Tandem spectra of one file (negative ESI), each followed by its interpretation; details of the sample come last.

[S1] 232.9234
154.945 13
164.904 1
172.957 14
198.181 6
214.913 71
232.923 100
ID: Reads as inorganic or metal-containing ion. (p = 0.80). RT = 2.1 min Energy setting: 30.

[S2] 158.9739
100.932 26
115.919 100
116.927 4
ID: Reads as inorganic or metal-containing ion. (p = 0.80). RT = 2.1 min Energy setting: 30.

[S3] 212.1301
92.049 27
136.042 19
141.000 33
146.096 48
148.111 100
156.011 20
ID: Unknown. The spectrum may be mixed. RT = 2.1 min Energy setting: 30.

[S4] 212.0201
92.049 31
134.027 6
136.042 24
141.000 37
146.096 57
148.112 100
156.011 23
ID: No confident match or formula. The spectrum may be mixed. RT = 2.1 min Energy setting: 30.

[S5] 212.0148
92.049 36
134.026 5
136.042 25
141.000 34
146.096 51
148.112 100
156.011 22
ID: No annotation. The spectrum may be mixed. RT = 2.1 min Energy setting: 30.

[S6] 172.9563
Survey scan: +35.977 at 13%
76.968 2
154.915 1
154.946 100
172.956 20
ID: Tentative composition C7H3Cl2O-. Possibly formed in the source. (p = 0.89). RT = 2.1 min Energy setting: 30.

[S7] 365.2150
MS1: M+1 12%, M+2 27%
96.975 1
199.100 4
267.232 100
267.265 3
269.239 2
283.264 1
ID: Formula candidates: C21H33O3S- 0.10. RT = 2.1 min Energy setting: 30.

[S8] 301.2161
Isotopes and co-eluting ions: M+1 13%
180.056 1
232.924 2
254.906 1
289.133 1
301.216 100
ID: Tentative composition C20H29O2-. RT = 2.1 min Energy setting: 30.

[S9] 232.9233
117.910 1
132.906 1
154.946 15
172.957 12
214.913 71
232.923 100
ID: Reads as inorganic or metal-containing ion. (p = 0.80). RT = 2.1 min Energy setting: 30.

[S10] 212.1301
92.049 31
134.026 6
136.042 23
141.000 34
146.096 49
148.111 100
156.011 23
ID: No annotation. The spectrum may be mixed. RT = 2.1 min Energy setting: 30.

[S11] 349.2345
87.112 1
144.868 1
201.234 2
201.252 2
267.232 100 C17H31O2- (C2H3NaO2 lost)
267.265 2
274.263 1
339.066 1
349.235 18 C19H34NaO4- precursor
ID: Tentative composition C19H34NaO4-. Another ion of the same compound would help confirm this. (p = 0.57). RT = 2.1 min Energy setting: 30.

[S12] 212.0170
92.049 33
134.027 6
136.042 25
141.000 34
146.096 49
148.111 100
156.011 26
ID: Unassigned. The spectrum may be mixed. RT = 2.1 min Energy setting: 30.

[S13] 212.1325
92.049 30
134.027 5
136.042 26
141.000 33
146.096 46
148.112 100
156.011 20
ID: No confident match or formula. The spectrum may be mixed. RT = 2.1 min Energy setting: 30.

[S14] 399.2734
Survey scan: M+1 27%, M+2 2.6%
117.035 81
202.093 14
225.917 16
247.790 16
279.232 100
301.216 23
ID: Tentatively the lipid MG 18:2 (C21H38O4, [M+HCOO]-). RT = 2.1 min Energy setting: 30.

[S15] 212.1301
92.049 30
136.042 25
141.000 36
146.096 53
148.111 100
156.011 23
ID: No confident match or formula. The spectrum may be mixed. RT = 2.1 min Energy setting: 30.

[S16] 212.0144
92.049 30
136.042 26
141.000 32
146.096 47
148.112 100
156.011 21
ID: Unknown. The spectrum may be mixed. RT = 2.1 min Energy setting: 30.

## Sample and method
Source: Homo sapiens
MS platform: Thermo Q Exactive Plus Orbitrap
Sample: method: CSH, negative mode; time: time point 14; material: jejunum lumen supernatant; factor: Time point 14
Study: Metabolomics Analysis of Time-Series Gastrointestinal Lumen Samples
